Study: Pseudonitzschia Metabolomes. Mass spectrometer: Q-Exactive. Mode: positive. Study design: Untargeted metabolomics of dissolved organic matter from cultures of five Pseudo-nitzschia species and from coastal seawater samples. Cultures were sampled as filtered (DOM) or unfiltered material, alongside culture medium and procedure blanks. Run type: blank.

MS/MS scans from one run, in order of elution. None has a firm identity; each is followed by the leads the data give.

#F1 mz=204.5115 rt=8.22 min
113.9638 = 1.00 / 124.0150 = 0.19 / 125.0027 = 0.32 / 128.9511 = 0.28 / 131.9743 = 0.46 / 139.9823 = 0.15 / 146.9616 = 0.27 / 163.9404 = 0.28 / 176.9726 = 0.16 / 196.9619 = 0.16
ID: Likely inorganic or metal-containing ion. Confidence 0.80.

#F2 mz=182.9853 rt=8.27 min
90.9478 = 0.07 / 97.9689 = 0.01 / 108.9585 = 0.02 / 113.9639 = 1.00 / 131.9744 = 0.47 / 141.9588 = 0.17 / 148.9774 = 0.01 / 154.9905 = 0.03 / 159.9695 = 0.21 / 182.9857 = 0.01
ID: Likely inorganic or metal-containing ion. Confidence 0.80.

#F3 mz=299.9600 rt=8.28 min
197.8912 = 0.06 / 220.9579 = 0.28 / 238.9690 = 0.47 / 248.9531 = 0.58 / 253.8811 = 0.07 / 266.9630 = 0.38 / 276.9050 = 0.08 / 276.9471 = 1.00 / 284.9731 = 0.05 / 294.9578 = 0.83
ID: Likely inorganic or metal-containing ion. Confidence 0.80.

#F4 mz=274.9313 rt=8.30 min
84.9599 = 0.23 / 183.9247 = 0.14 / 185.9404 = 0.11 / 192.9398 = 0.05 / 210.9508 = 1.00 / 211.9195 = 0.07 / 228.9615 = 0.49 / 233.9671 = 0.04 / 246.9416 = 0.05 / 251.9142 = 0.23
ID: Likely inorganic or metal-containing ion. Confidence 0.80.

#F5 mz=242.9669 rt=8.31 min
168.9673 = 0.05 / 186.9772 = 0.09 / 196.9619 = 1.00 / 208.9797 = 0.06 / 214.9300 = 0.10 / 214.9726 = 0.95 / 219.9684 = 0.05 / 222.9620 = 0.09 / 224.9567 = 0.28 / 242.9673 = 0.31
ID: Likely inorganic or metal-containing ion. Confidence 0.80.

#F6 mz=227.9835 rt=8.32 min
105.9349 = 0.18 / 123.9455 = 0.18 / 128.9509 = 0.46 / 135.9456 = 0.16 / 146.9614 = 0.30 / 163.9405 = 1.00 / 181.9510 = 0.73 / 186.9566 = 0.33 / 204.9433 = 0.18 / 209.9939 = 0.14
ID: Likely inorganic or metal-containing ion. Confidence 0.80.

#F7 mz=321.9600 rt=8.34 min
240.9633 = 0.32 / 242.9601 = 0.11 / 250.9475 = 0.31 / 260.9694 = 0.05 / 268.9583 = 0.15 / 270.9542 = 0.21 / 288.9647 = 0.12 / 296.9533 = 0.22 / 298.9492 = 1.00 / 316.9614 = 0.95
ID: Likely inorganic or metal-containing ion. Confidence 0.80.

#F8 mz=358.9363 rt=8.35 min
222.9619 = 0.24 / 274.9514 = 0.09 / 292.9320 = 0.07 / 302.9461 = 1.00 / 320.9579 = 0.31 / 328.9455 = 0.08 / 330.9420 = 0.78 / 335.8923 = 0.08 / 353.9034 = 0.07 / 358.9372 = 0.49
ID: Likely inorganic or metal-containing ion. Confidence 0.80.

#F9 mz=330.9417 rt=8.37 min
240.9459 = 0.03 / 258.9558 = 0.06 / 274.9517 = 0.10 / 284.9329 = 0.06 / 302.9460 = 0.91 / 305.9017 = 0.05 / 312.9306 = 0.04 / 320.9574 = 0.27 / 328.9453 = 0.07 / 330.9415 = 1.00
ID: Likely inorganic or metal-containing ion. Confidence 0.80.

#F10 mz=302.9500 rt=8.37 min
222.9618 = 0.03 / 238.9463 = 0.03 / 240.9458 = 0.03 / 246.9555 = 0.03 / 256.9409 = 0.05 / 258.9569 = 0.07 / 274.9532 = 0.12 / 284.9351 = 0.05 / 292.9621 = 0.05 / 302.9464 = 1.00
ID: Likely inorganic or metal-containing ion. Confidence 0.80.

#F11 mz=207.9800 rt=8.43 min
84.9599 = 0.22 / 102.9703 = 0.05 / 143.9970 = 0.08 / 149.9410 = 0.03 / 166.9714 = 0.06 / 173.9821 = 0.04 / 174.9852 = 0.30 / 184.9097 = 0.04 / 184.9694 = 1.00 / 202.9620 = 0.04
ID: Likely inorganic or metal-containing ion. Confidence 0.80.

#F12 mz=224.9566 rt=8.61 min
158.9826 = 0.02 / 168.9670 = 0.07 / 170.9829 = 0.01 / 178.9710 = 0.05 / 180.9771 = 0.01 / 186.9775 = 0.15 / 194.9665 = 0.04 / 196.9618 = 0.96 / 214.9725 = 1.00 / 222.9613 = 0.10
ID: Likely inorganic or metal-containing ion. Confidence 0.80.

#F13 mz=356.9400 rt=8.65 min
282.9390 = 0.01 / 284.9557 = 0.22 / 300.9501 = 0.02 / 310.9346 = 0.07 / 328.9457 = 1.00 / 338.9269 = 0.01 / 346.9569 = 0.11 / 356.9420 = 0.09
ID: Likely inorganic or metal-containing ion. Confidence 0.80.

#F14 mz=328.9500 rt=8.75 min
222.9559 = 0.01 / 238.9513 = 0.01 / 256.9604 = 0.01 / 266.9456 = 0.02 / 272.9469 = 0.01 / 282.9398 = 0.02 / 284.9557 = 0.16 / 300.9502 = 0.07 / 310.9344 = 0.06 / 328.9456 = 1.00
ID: Likely inorganic or metal-containing ion. Confidence 0.80.

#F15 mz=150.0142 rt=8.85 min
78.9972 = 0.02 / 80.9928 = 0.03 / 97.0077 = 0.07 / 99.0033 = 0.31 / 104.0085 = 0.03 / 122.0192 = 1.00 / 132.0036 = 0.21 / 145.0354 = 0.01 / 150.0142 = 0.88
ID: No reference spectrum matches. No confident formula. Mass differences fit H2O to 132.0036, CO to 122.0192.
